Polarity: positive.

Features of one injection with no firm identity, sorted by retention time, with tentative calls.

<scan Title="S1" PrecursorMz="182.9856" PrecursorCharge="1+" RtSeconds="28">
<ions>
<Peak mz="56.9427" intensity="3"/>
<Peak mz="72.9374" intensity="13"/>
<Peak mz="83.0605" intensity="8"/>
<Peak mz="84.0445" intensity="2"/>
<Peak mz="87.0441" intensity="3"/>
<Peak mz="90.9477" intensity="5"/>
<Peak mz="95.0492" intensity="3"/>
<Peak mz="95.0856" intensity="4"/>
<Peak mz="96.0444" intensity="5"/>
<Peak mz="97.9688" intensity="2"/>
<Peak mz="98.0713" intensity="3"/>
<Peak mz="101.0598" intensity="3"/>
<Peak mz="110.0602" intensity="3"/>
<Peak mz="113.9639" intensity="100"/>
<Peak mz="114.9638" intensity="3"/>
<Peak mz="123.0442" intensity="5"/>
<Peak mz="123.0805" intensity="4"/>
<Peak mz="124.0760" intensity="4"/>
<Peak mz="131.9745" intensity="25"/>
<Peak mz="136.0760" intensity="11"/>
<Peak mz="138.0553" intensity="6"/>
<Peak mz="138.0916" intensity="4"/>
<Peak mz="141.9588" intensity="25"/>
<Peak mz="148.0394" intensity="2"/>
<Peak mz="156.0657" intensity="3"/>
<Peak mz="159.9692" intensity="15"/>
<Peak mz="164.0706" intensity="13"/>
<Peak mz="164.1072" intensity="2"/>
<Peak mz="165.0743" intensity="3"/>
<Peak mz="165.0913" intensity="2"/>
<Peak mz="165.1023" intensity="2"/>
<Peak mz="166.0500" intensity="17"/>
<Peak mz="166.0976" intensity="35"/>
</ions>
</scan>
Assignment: Reads as iron adduct ion (FeC5H7N2O2+). This scan alone may not settle the call. (p = 0.76)

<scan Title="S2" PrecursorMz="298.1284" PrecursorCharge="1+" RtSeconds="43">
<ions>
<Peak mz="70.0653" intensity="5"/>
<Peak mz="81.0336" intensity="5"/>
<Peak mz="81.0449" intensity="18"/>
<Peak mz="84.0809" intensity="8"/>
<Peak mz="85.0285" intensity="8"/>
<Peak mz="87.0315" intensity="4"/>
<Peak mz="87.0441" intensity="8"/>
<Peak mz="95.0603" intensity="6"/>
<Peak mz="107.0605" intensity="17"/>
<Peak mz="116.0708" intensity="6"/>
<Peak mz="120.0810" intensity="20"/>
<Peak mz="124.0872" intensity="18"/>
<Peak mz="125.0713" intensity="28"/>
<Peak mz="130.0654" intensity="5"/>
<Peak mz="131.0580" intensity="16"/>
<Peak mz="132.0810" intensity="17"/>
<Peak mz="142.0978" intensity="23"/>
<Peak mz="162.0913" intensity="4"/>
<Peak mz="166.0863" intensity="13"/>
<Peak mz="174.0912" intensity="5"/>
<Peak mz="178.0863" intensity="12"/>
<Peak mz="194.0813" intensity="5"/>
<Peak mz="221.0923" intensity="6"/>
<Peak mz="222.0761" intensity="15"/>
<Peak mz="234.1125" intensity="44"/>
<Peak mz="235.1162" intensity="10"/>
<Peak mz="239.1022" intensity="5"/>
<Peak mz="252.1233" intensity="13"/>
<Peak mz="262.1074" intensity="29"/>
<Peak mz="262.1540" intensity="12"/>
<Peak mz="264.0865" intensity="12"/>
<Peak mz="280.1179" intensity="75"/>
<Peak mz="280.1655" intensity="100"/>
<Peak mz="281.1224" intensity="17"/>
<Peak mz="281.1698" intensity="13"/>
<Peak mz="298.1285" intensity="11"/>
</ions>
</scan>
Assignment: Likely formula C14H19NO6 ([M+H]+, ion C14H20NO6+). (p = 0.92).
Annotated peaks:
298.1285 = precursor
280.1179 = C14H18NO5+ (loss of H2O)
264.0865 = C13H14NO5+ (loss of CH6O)
262.1074 = C14H16NO4+ (loss of 2 H2O)
252.1233 = C13H18NO4+ (loss of CH2O2)
234.1125 = C13H16NO3+ (loss of CH2O2 + H2O)
222.0761 = C11H12NO4+ (loss of C3H8O2)
194.0813 = C10H12NO3+
178.0863 = C10H12NO2+
174.0912 = C11H12NO+
166.0863 = C9H12NO2+
162.0913 = C10H12NO+
132.0810 = C9H10N+
130.0654 = C9H8N+
120.0810 = C8H10N+
116.0708 = C5H10NO2+
87.0441 = C4H7O2+
85.0285 = C4H5O2+
84.0809 = C5H10N+
81.0336 = C5H5O+
70.0653 = C4H8N+
Ranked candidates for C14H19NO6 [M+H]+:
O=C(O)C(Cc1ccccc1)NCC1(O)OCC(O)C1O: 0.08
O=C(O)C(Cc1ccccc1)NCC(=O)C(O)C(O)CO: 0.06
not listed: 0.86

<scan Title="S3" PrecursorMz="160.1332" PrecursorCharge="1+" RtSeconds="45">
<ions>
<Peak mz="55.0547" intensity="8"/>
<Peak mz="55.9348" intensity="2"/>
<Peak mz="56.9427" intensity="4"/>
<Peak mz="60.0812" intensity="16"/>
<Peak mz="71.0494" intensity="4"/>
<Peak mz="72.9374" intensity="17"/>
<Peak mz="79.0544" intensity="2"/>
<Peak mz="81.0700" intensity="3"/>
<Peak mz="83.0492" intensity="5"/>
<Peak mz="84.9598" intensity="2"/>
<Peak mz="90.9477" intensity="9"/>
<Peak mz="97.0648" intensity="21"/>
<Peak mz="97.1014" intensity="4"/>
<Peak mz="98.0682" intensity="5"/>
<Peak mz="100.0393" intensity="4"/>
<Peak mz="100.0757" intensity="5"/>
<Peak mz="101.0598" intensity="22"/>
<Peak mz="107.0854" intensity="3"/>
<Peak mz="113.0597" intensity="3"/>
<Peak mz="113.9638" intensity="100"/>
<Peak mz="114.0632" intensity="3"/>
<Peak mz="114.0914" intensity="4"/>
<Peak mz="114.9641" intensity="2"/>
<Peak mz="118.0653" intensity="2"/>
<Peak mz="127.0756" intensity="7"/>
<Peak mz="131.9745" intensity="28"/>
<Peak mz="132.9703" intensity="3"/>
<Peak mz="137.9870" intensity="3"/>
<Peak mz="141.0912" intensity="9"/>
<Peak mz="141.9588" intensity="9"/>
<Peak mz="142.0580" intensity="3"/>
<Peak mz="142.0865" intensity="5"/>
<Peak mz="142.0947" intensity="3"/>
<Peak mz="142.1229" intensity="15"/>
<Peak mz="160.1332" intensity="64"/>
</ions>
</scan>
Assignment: Ion formula probably C8H18NO2+. Some main peaks are unassigned, so the spectrum may be mixed.
